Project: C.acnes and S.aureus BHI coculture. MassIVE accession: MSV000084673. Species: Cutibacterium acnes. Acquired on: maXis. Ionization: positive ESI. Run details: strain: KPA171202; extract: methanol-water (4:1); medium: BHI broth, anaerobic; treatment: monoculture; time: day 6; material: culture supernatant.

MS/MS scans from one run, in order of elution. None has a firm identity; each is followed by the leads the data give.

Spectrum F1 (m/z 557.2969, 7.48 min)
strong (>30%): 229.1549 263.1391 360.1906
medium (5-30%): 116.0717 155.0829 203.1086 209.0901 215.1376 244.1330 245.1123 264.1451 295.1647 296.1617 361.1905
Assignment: No confident formula. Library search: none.

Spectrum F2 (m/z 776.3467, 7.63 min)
strong (>30%): 203.1024 411.1864 [C18H27N4O7+]
medium (5-30%): 136.0740 [C6H8N4+•] 159.0755 [C6H11N2O3+] 197.1262 204.1041 225.1231 [C11H17N2O3+] 340.1505 [C16H18N7O2+] 366.1645 383.1936 412.1891 437.1947 546.2535 574.2462
Assignment: Likely formula C35H49N7O13 ([M+H]+, ion C35H50N7O13+). Likely class: Polypeptides.

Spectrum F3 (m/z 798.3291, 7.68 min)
strong (>30%): 459.1827 798.3263 [C35H49N7NaO13+ precursor]
medium (5-30%): 229.1560 [C14H22NaO+] 244.1265 460.1904 528.2058 556.2041 [C29H31N3NaO7+] 557.2003 574.2209 575.2126 711.2912 [C32H44N6NaO11+ loss of C3H5NO2]
weak (<5%): 383.1942 483.2031 539.1787
Assignment: Tentative composition C35H49N7NaO13+. Another ion of the same compound would help confirm this.

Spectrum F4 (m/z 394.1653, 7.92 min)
strong (>30%): 156.0792 [C11H10N+] 168.0807 [C12H10N+] 258.1286 260.1431 [C19H18N+] 288.1363 [C20H18NO+] 292.1331 [C19H18NO2+] 304.1322 [C20H18NO2+ loss of C3H6O3] 316.1319 [C21H18NO2+ loss of C2H6O3] 334.1422 [C21H20NO3+ loss of C2H4O2]
medium (5-30%): 103.0539 [C8H7+] 155.0736 185.0816 246.1279 330.1478 [C22H20NO2+ loss of CH2O2 + H2O]
Assignment: Tentative composition C23H24NO5+.

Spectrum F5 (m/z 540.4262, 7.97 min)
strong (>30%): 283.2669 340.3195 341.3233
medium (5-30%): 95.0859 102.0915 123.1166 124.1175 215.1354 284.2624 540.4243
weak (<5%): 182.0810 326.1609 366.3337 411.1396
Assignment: Small ions: 123.1166 C9H15+, 102.0915 C5H12NO+. No confident formula. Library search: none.

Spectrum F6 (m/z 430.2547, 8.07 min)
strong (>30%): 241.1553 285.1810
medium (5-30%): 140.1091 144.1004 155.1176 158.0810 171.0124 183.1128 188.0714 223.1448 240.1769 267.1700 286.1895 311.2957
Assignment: Small ions: 158.0810 C7H12NO3+, 155.1176 C8H15N2O+. No confident formula. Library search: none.

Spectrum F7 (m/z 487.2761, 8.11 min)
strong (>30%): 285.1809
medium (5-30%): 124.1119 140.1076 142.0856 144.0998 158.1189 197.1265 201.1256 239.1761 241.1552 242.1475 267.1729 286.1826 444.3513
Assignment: Small ions: 142.0856 C7H12NO2+, 124.1119 C8H14N+. No confident formula. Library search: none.

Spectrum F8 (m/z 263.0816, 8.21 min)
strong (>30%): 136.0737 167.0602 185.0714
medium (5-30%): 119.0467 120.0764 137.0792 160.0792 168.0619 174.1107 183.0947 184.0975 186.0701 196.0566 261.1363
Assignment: Tentative composition C16H11N2O2+. The call may need more than this one scan. Some main peaks are unassigned, so the spectrum may be mixed.

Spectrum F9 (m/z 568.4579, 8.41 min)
strong (>30%): 311.2942 [C20H39O2+] 368.3506 [C23H46NO2+]
medium (5-30%): 102.0909 [C5H12NO+] 123.1162 [C9H15+] 282.2805 283.2805 310.3105 312.2952 369.3558 394.3741 568.4555 [C33H62NO6+ precursor]
weak (<5%): 265.1346 284.1218 468.2340
Assignment: Likely formula C33H61NO6 ([M+H]+, ion C33H62NO6+). This scan alone may not settle the call.
Possible structures for C33H61NO6 [M+H]+ (probability): CCCCCCCCCCCCCCCCCC(=O)OCCN1C(C)(C)CC(OC(=O)CCC(=O)O)CC1(C)C (in silico) 0.15 | something else 0.85

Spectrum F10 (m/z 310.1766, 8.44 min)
strong (>30%): 193.0965 [C10H13N2O2+] 264.1698 [C14H22N3O2+ loss of CH2O2]
medium (5-30%): 165.0699 [C13H9+] 165.1020 [C9H13N2O+] 192.0785 194.1015 211.1081 221.1170 [C13H17O3+ loss of C2H7N3O] 222.1223 [C11H16N3O2+ loss of C4H8O2] 246.1136 264.1236 265.1259 265.1712 310.1773 [C15H24N3O4+ precursor]
Assignment: Likely formula C15H23N3O4 ([M+H]+, ion C15H24N3O4+). Likely class: Carboxylic acids and derivatives. This scan alone may not settle the call.

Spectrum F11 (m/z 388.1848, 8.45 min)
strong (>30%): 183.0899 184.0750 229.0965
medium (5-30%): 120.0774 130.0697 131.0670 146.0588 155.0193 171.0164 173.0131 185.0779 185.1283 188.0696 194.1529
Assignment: No confident formula. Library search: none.

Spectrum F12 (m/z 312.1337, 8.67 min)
strong (>30%): 185.0702 [C11H9N2O+] 213.0648 [C12H9N2O2+ loss of C5H9NO] 266.1288
medium (5-30%): 97.0509 167.0615 168.0634 181.0755 [C12H9N2+] 186.0747 200.1075 228.1021 246.1102 [C14H16NO3+ loss of C3H2N2] 248.1171 [C16H14N3+ loss of CH2O2 + H2O] 264.1199 267.1249
Assignment: Tentatively CC(C)C(NC(=O)c1cc2c(cn1)[nH]c1ccccc12)C(=O)O (C17H17N3O3, [M+H]+).
Possible structures for C17H17N3O3 [M+H]+ (probability): CC(C)C(NC(=O)c1cc2c(cn1)[nH]c1ccccc12)C(=O)O 0.54 | CC(C)C(NC(=O)c1nccc2c1[nH]c1ccccc12)C(=O)O (in silico) 0.05 | something else 0.41

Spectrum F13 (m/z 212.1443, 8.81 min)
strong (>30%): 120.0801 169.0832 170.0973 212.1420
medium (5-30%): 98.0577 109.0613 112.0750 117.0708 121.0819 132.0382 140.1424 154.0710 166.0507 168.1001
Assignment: Losses from the precursor: C3H6 to 170.0973. Small ions: 140.1424 C9H18N+, 120.0801 C8H10N+. Possible markers: 120.0801 (phenylalanine immonium). No confident formula. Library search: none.

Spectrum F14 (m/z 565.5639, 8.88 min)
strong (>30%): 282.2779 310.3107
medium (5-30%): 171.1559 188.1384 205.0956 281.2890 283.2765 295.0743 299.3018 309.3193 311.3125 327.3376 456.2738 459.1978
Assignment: The ion is C36H73N2O2+. This scan alone may not settle the call.

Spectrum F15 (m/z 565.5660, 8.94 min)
strong (>30%): 282.2789 [C18H36NO+] 310.3104 [C20H40NO+]
medium (5-30%): 230.1145 278.1143 281.2930 [C18H37N2+] 283.2851 299.2999 300.3040 309.3219 311.3115 314.1942 327.3476 405.1597 521.2605
Assignment: Tentative composition C36H73N2O2+.
Possible structures for C36H72N2O2 [M+H]+ (probability): N-[2-(hexadecanoylamino)ethyl]octadecanamide, CCCCCCCCCCCCCCCCCC(=O)NCCNC(=O)CCCCCCCCCCCCCCC 0.18 | N-[4-(hexadecanoylamino)butyl]hexadecanamide, CCCCCCCCCCCCCCCC(=O)NCCCCNC(=O)CCCCCCCCCCCCCCC 0.04 | something else 0.78
